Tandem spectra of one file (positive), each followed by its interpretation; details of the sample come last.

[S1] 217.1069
Mz 155.070; height 100; id C8H11O3+ loss of C2H6O2
Mz 217.106; height 59; id C10H17O5+ (precursor)
Mz 111.044; height 49; id C6H7O2+
Mz 173.081; height 47; id C8H13O4+ loss of C2H4O
Mz 83.049; height 20; id C5H7O+
Mz 157.026; height 16
Mz 129.054; height 16; id C6H9O3+ loss of C4H8O2
Mz 55.055; height 9; id C4H7+
Mz 101.060; height 8; id C5H9O2+
Mz 87.044; height 7; id C4H7O2+
Mz 127.075; height 7; id C7H11O2+ loss of C3H6O3
Mz 199.097; height 7; id C10H15O4+ loss of H2O
Mz 89.060; height 6; id C4H9O2+
Mz 83.085; height 6; id C6H11+
Mz 85.065; height 5; id C5H9O+
Mz 158.029; height 3
Mz 113.059; height 3
Mz 156.073; height 3
Mz 171.117; height 3
Mz 133.049; height 3
Annotation: Tentatively Lactone G (AA-DEG), O=C1CCCCC(=O)OCCOCCO1 (C10H16O5, [M+H]+). (p = 0.62). RT = 2.7 min.
Chance of each structure for C10H16O5 [M+H]+: Lactone G (AA-DEG), O=C1CCCCC(=O)OCCOCCO1: 0.62 | none of these: 0.38

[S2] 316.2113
Mz 130.086; height 100; id C6H12NO2+
Mz 112.076; height 33; id C6H10NO+
Mz 84.081; height 26; id C5H10N+
Mz 316.211; height 24; id C16H30NO5+ (precursor)
Mz 101.060; height 6; id C5H9O2+
Mz 131.089; height 3
Annotation: Ion C16H30NO5+, likely [M+H]+ of C16H29NO5; structure open. (p = 0.73). RT = 2.8 min

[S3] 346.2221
Mz 160.097; height 100; id C7H14NO3+
Mz 311.091; height 37
Mz 142.086; height 26; id C7H12NO2+
Mz 265.085; height 23
Mz 346.222; height 14; id C17H32NO6+ (precursor)
Mz 204.063; height 13
Mz 60.045; height 9; id C2H6NO+
Mz 101.059; height 7; id C5H9O2+
Mz 328.210; height 6
Mz 223.076; height 5
Mz 293.080; height 5
Mz 237.092; height 4
Mz 265.111; height 4
Mz 247.143; height 4
Mz 338.653; height 4
Mz 102.928; height 4
Mz 74.061; height 3
Annotation: Ion formula probably C17H32NO6+. This ion alone may not settle the call. (p = 0.80). RT = 2.8 min

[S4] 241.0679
Mz 181.047; height 100; id C7H10NaO4+ loss of C2H4O2
Mz 241.068; height 75; id C9H14NaO6+ (precursor)
Mz 159.065; height 36; id C7H11O4+ loss of C2H3NaO2
Mz 182.050; height 5
Mz 57.034; height 4; id C3H5O+
Mz 83.010; height 3
Mz 99.044; height 2
Mz 68.955; height 2
Annotation: Likely triacetin, CC(=O)OCC(COC(C)=O)OC(C)=O (C9H14O6, [M+Na]+). Class: Glycerolipids. (p = 0.90). RT = 2.9 min.
Chance of each structure for C9H14O6 [M+Na]+: triacetin, CC(=O)OCC(COC(C)=O)OC(C)=O: 0.90 | none of these: 0.10

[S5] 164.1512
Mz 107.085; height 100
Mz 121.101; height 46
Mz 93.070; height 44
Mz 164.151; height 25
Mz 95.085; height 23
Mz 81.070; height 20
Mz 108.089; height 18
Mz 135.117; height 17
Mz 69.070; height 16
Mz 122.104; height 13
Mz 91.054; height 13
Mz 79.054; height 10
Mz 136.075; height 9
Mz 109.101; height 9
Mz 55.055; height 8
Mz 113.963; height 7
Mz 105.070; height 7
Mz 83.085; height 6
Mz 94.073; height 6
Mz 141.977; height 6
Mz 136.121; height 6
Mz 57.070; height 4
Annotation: Composition C12H19+; not identified further. What was isolated is the M+1 isotope of that ion. (p = 0.98). RT = 2.9 min

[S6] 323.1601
Mz 164.070; height 100; id C9H10NO2+
Mz 182.081; height 70; id C9H12NO3+
Mz 124.076; height 40; id C7H10NO+
Mz 204.138; height 14; id C13H18NO+
Mz 222.148; height 10; id C13H20NO2+
Mz 136.075; height 10; id C8H10NO+
Mz 235.129; height 8; id C9H19N2O5+ loss of C7H4
Mz 265.104; height 8
Mz 113.948; height 6
Mz 223.149; height 6
Mz 314.700; height 5
Mz 163.096; height 5; id C7H15O4+
Mz 60.934; height 4
Mz 57.023; height 4
Annotation: Ion formula probably C16H23N2O5+. (p = 0.51). RT = 2.8 min

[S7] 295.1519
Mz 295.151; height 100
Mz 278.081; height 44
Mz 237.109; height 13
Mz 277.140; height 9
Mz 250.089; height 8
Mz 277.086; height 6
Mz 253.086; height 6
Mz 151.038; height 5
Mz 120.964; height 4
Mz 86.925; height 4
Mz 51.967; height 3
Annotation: Ion formula probably C14H24NaO5+. This scan alone may not settle the call. RT = 3.0 min

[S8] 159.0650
Mz 57.034; height 100; id C3H5O+
Mz 159.065; height 62; id C7H11O4+ (precursor)
Mz 128.950; height 30
Mz 55.935; height 22
Mz 146.961; height 15
Mz 131.085; height 13
Mz 135.945; height 11
Mz 61.029; height 11; id C2H5O2+ loss of C5H6O2
Mz 113.964; height 10
Mz 117.054; height 9; id C5H9O3+ loss of C2H2O
Mz 153.956; height 8
Mz 88.968; height 7
Mz 72.937; height 7
Mz 117.959; height 6
Mz 117.070; height 5
Mz 90.947; height 5
Mz 131.974; height 5
Mz 99.044; height 5; id C5H7O2+ loss of C2H4O2
Mz 90.977; height 5
Mz 107.951; height 4
Mz 124.128; height 4
Mz 98.976; height 4
Annotation: Ion formula probably C7H11O4+. Possibly formed in the source. (p = 0.82). RT = 2.9 min

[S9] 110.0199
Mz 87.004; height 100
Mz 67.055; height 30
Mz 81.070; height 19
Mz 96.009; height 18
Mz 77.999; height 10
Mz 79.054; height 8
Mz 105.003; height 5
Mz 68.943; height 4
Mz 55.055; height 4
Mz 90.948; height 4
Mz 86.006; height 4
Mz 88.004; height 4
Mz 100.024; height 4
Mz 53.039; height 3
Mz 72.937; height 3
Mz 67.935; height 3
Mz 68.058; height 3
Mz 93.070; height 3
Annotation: Probably not a sample metabolite as such: magnesium adduct ion, MgC2H4N3O+. This scan alone may not settle the call. (p = 0.90). RT = 2.9 min

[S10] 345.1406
Mz 345.142; height 100; id C16H22N2NaO5+ (precursor)
Mz 204.063; height 21; id C9H11NNaO3+
Mz 86.097; height 10; id C5H12N+
Mz 123.042; height 10; id C5H8NaO2+
Mz 197.079; height 6; id C8H14NaO4+
Mz 293.148; height 6
Mz 206.041; height 6; id C8H9NNaO4+
Mz 299.105; height 5
Mz 323.828; height 5
Mz 77.052; height 5
Mz 87.895; height 5
Mz 85.028; height 4; id C4H5O2+
Annotation: Composition C16H22N2NaO5+; not identified further. This scan alone may not settle the call. (p = 0.94). RT = 2.8 min

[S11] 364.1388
Mz 267.101; height 100; id C17H15O3+ loss of CH7NO4
Mz 225.090; height 21; id C15H13O2+
Mz 285.111; height 18; id C17H17O4+ loss of CH5NO3
Mz 249.091; height 14; id C17H13O2+
Mz 268.105; height 12
Mz 283.095; height 10
Mz 311.088; height 8
Mz 221.096; height 7; id C16H13O+
Mz 137.046; height 7
Mz 269.079; height 5
Mz 216.226; height 5
Mz 136.061; height 5
Mz 107.049; height 4; id C7H7O+
Mz 207.080; height 4; id C15H11O+
Mz 80.991; height 4
Mz 109.959; height 4
Annotation: Ion C18H22NO7+, likely [M+NH4]+ of C18H18O7; structure open. This scan alone may not settle the call. (p = 0.88). RT = 3.0 min.
Chance of each structure for C18H18O7 [M+NH4]+: Inumakilactone B, C=CC1OC(=O)C=C2C3(C)C4OC4C(O)C4(C)C(=O)OC(C43)C3OC213: 0.10 | Icacenone, O=C1CC2C(CC3OC(=O)C4C3C23COC4(O)C(O)C3)c2occc21: 0.03 | O=C(O)CCCC1=C(CCCC(=O)O)C(=O)c2c(O)cccc2C1=O: 0.03 | none of these: 0.84

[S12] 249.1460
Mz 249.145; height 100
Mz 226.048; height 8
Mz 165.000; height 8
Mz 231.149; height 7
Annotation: Ion formula probably C13H22NaO3+. This ion alone may not settle the call. RT = 2.9 min

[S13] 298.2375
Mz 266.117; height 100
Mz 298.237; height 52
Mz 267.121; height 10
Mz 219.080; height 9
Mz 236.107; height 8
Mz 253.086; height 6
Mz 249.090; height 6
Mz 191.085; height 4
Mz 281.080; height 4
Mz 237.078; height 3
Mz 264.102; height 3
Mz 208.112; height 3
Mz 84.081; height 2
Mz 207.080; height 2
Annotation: Ion formula probably C17H32NO3+. This scan alone may not settle the call. Much of the strong signal is not assigned to this ion. RT = 2.9 min

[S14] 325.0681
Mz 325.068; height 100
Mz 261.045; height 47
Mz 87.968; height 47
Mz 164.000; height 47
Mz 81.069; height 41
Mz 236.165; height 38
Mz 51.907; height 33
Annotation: Ion formula probably C16H14NaO6+. This scan alone may not settle the call. RT = 3.0 min

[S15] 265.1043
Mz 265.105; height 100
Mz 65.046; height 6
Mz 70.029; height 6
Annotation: Ion formula probably C12H18NaO5+. Possibly formed in the source. RT = 2.7 min

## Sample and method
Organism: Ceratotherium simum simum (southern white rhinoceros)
Instrument: Q Exactive
Study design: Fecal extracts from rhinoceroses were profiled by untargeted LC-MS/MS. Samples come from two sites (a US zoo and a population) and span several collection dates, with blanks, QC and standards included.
Extract: methanol-water (1:1)
Material: feces
Setting: zoo
Sex: female
Health: healthy
Method: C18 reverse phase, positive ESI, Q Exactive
Latitude and longitude as deposited: 32.88 N, 117.23 W
Project: SD Zoo - Rhino fecal samples 2019
Tags: Rhino, fecal
